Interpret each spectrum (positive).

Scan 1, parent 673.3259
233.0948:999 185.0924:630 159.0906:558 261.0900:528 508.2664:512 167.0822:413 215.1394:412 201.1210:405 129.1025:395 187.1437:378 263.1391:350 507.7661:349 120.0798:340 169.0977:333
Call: Fragments with one fitting formula: 159.0906 C10H11N2+. No confident formula. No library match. Retention 270 s.

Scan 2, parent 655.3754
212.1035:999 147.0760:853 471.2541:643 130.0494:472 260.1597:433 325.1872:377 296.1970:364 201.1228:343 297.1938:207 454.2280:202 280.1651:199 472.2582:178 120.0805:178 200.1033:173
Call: Fragments with one fitting formula: 147.0760 C5H11N2O3+, 130.0494 C5H8NO3+. No confident formula. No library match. Retention 271 s.

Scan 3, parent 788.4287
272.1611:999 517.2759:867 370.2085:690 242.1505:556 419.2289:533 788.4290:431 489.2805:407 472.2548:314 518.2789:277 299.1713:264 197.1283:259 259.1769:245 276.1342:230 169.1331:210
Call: Tentative composition C37H58N9O10+. Retention 273 s.
Fragment ions: 169.1331 C9H17N2O+ | 197.1283 C10H17N2O2+ | 242.1505 C11H20N3O3+ | 259.1769 C11H23N4O3+ | 276.1342 C14H18N3O3+ | 788.4290 C37H58N9O10+ (precursor)

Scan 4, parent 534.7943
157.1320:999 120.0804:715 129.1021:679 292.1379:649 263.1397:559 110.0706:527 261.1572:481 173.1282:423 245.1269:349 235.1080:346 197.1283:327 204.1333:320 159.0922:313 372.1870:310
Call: Fragments with one fitting formula: 110.0706 C5H8N3+. No confident formula. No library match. Retention 275 s.

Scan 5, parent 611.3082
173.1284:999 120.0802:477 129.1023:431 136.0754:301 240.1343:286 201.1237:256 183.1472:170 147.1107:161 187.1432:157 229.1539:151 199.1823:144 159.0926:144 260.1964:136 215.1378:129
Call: No confident formula. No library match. Retention 280 s.

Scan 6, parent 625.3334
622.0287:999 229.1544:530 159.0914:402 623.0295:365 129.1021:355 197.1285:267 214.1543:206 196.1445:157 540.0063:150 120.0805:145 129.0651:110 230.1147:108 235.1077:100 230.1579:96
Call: Fragments with one fitting formula: 159.0914 C10H11N2+, 129.0651 C5H9N2O2+. No confident formula. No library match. Retention 284 s.

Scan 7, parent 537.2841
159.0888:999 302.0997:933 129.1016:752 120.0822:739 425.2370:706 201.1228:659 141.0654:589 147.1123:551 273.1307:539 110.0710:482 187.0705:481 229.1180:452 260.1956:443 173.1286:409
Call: Fragments with one fitting formula: 147.1123 C6H15N2O2+, 141.0654 C6H9N2O2+. No confident formula. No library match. Retention 285 s.

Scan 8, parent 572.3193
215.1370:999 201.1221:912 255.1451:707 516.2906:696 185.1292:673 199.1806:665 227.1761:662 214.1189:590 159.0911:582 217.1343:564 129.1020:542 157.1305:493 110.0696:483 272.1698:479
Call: Fragments with one fitting formula: 159.0911 C10H11N2+. No confident formula. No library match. Retention 286 s.

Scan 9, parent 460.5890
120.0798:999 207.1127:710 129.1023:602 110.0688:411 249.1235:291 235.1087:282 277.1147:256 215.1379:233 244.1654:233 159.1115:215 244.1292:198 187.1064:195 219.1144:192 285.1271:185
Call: No confident formula. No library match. Retention 287 s.

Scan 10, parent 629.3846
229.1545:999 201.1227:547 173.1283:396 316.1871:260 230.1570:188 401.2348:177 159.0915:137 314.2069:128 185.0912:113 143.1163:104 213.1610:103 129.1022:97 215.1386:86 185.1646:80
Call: C29H53N6O9+; most likely C29H52N6O9 as [M+H]+. No structure assigned. Retention 287 s.
Fragment ions: 159.0915 C10H11N2+ | 173.1283 C8H17N2O2+ | 185.0912 C8H13N2O3+ | 185.1646 C10H21N2O+ | 201.1227 C9H17N2O3+ | 215.1386 C10H19N2O3+ | 229.1545 C11H21N2O3+ | 314.2069 C15H28N3O4+ | 316.1871 C14H26N3O5+ | 401.2348 C13H33N6O8+

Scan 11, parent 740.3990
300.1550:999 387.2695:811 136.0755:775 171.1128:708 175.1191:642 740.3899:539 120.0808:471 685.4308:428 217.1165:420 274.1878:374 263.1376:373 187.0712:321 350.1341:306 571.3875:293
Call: No confident formula. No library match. Retention 289 s.

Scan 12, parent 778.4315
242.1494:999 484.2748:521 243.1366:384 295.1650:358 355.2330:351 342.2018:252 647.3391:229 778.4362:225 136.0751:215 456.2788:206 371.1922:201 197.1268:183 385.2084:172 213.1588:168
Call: C37H60N7O11+; most likely C37H59N7O11 as [M+H]+. No structure assigned. This scan alone may not settle the call. Retention 292 s.
Fragment ions: 136.0751 C8H10NO+ | 213.1588 C11H21N2O2+ | 242.1494 C11H20N3O3+ | 243.1366 C16H19O2+ | 778.4362 C37H60N7O11+ (precursor)

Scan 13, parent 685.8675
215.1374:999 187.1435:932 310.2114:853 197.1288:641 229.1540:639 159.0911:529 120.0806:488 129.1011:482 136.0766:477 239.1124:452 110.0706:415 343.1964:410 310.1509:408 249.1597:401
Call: Fragments with one fitting formula: 159.0911 C10H11N2+, 110.0706 C5H8N3+. No confident formula. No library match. Retention 293 s.

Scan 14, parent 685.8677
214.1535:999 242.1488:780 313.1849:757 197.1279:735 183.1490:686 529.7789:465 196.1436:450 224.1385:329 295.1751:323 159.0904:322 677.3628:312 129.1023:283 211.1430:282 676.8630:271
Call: No confident formula. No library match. Retention 295 s.

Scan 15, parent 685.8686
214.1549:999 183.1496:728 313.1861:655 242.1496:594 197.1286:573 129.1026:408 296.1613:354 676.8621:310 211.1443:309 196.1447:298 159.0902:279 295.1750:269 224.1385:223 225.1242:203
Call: No confident formula. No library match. Retention 297 s.

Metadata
Source: Mus musculus
Acquired on: maXis
Preparation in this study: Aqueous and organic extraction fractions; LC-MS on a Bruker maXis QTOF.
Extract: aqueous
Study: Mouse dataset
